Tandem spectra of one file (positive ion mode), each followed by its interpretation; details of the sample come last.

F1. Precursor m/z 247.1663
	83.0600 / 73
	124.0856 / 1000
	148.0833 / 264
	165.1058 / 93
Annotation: Tentative composition C12H19N6+. The call may need more than this one scan. Observed at 36.2 min.

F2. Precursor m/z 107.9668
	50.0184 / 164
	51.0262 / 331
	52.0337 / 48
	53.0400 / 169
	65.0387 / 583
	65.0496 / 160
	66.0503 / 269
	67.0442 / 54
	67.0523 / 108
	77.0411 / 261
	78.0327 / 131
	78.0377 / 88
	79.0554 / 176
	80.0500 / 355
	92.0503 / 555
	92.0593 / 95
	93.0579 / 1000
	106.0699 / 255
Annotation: No confident formula. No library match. Observed at 36.2 min.

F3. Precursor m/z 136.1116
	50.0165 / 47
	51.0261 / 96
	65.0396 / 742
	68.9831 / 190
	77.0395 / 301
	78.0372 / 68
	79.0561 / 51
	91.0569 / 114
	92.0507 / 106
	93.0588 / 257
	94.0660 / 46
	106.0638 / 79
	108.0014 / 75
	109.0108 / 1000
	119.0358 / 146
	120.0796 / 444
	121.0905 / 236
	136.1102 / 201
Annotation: The ion is C9H14N+. Observed at 36.2 min.

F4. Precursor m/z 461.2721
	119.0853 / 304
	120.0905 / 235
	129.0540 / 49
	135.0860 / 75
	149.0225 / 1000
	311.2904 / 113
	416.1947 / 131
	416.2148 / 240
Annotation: Losses from the precursor: C2H7N to 416.2148. By mass alone: 119.0853 C9H11+. No confident formula. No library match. Observed at 36.2 min.

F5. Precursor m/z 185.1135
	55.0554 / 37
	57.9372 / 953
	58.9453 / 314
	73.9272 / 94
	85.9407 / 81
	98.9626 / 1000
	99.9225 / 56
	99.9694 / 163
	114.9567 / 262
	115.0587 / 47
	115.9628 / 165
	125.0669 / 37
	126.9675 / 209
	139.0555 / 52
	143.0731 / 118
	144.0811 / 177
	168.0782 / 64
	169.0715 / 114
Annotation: Likely inorganic or metal-containing ion. Observed at 36.2 min.

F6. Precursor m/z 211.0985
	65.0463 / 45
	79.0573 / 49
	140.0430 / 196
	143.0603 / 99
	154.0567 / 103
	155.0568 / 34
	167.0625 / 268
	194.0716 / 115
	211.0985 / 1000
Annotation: Tentative composition C12H11N4+. Observed at 36.3 min.

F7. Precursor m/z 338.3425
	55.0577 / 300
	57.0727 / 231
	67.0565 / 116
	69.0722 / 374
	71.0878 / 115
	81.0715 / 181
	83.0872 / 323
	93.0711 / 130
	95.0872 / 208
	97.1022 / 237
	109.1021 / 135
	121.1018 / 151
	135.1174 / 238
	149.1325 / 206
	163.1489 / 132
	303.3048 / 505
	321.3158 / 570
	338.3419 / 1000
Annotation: A weak lead: FA 22:1 amide, C22H43NO, [M+H]+. Observed at 36.4 min.
Fragment ions: 93.0711 C7H9+ | 97.1022 C7H13+ | 109.1021 C8H13+ | 121.1018 C9H13+ | 135.1174 C10H15+ | 149.1325 C11H17+ | 163.1489 C12H19+ | 303.3048 C22H39+ (loss of H2O + NH3) | 321.3158 C22H41O+ (loss of NH3) | 338.3419 precursor

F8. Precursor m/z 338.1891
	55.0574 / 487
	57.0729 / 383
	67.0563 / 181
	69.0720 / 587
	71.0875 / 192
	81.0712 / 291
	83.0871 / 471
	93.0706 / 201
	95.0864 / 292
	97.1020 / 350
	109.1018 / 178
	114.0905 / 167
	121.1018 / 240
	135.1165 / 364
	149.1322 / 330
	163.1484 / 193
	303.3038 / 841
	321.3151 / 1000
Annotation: By mass alone: 163.1484 C12H19+, 149.1322 C11H17+, 135.1165 C10H15+, 121.1018 C9H13+, 109.1018 C8H13+, 97.1020 C7H13+, 95.0864 C7H11+, 93.0706 C7H9+, 81.0712 C6H9+. No confident formula. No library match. Observed at 36.4 min.

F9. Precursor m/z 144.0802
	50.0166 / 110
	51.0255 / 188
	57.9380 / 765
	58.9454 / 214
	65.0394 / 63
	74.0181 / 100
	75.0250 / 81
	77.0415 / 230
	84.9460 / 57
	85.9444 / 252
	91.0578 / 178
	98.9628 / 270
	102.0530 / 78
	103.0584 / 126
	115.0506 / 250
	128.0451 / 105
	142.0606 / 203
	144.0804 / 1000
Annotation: Tentative composition C10H10N+. Possibly formed in the source. Much of the strong signal is not assigned to this ion. Observed at 36.5 min.

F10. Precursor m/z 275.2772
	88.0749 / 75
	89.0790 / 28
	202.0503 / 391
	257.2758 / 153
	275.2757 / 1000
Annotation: The ion is C16H36NO2+. The selected precursor is its M+1 isotope peak. Observed at 36.5 min.

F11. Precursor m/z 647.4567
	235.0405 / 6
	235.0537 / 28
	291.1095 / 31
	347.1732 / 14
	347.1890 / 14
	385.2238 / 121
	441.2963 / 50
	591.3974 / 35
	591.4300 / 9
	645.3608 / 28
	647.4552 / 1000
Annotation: Tentative composition C42H64O3P+. The call may need more than this one scan. Observed at 36.5 min.

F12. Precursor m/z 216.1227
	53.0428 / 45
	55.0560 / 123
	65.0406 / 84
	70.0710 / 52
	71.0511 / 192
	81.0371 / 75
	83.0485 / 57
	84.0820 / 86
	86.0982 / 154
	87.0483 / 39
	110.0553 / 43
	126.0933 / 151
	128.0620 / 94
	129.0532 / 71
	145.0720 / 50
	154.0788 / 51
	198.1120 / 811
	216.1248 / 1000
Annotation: Tentative composition C10H18NO4+. The call may need more than this one scan. Observed at 36.5 min.
Fragment ions: 83.0485 C5H7O+ | 84.0820 C5H10N+ | 128.0620 C10H8+• | 198.1120 C10H16NO3+ (loss of H2O) | 216.1248 precursor

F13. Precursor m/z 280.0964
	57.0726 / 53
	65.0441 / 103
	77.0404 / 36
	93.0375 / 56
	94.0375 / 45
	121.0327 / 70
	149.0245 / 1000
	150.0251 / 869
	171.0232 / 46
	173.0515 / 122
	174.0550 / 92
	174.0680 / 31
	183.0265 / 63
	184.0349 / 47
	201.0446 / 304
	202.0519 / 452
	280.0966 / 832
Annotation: Tentative composition C18H16OP+. The selected precursor is its M+1 isotope peak. Observed at 36.5 min.

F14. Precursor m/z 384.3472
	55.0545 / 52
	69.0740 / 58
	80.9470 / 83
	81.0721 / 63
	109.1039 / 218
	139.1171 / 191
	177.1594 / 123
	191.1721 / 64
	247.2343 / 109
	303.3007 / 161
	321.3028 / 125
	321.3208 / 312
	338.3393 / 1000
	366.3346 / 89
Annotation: The ion is C23H46NO3+. A better scan would help confirm this. Observed at 36.5 min.

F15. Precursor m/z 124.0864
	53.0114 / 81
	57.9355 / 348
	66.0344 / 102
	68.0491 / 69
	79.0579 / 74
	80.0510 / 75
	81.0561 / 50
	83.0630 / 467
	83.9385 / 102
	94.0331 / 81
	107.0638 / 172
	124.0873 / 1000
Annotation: Tentative composition C6H10N3+. Observed at 36.5 min.

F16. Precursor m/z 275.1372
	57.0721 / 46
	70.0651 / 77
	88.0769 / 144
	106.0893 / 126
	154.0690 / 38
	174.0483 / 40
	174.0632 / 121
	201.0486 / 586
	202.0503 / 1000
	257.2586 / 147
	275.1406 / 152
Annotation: Tentative composition C15H19N2O3+. The call may need more than this one scan. Observed at 36.6 min.
Fragment ions: 70.0651 C4H8N+ | 88.0769 C4H10NO+ | 202.0503 C11H8NO3+ (loss of C4H11N) | 275.1406 precursor

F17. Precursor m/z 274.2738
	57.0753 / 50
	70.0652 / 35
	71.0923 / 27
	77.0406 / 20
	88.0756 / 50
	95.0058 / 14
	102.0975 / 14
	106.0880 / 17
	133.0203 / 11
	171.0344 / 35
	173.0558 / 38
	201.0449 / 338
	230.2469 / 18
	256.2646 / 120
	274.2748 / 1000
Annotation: The ion is C16H36NO2+. Observed at 36.6 min.

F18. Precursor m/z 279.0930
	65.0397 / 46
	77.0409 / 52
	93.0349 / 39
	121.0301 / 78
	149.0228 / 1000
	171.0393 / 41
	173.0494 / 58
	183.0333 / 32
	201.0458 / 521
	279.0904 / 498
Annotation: The ion is C18H16OP+. Observed at 36.6 min.

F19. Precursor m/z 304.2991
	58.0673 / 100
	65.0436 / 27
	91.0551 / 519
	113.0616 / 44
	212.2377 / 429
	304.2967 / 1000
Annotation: Formula candidates: C21H38N+ (score 0.80, explains 67%). Assuming C21H38N+: main product ions: 212.2377 C14H30N+, 91.0551 C7H7+. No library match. Observed at 36.6 min.

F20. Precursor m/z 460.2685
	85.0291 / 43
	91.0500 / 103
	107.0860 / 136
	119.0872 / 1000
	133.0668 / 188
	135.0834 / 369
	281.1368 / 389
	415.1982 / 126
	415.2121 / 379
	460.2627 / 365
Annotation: Losses from the precursor: C2H7N to 415.2121. By mass alone: 107.0860 C8H11+. No confident formula. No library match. Observed at 36.6 min.

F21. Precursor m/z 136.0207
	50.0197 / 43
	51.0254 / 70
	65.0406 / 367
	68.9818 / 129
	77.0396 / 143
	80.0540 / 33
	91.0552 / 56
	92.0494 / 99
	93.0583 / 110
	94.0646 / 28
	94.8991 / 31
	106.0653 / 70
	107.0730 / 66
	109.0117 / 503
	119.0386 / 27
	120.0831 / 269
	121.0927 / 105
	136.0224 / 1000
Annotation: Ion C7H6NS+, likely [M+H]+ of C7H5NS; structure open. Observed at 36.6 min.

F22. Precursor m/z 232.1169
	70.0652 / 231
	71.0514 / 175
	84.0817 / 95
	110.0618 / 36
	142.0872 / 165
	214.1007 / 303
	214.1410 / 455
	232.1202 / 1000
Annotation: Losses from the precursor: C6H10O5 to 70.0652. By mass alone: 84.0817 C5H10N+, 70.0652 C4H8N+. Possible markers: 84.0817 (lysine or pipecolate immonium), 70.0652 (proline immonium). No confident formula. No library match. Observed at 36.6 min.

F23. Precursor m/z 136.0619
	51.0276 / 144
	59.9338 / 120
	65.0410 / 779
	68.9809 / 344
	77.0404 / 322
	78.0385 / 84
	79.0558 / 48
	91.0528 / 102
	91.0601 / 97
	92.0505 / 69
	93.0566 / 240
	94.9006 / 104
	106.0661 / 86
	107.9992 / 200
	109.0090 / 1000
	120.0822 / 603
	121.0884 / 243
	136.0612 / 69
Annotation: The ion is C5H6N5+. Much of the strong signal is not assigned to this ion. Observed at 36.6 min.

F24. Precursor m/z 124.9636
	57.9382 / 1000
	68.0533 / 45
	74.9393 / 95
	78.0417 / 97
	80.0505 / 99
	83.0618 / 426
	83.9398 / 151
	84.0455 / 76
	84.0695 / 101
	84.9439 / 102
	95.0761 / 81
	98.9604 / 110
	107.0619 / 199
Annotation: Likely inorganic or metal-containing ion. Observed at 36.7 min.

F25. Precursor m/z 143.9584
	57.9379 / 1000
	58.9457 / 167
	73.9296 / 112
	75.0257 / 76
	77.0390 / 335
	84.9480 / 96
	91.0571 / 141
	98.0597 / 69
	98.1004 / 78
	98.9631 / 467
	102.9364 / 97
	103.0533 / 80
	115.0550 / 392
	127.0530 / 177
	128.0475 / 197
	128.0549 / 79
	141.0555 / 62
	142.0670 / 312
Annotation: No confident formula. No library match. Observed at 36.7 min.

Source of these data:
Source given for the study: vinegar
MS platform: Agilent 5977B,  TripleTOF5600
Sample: material: commercial vinegar
Study: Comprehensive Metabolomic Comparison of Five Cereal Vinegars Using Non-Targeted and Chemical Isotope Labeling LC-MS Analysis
Keywords: GC-MS, LC-MS
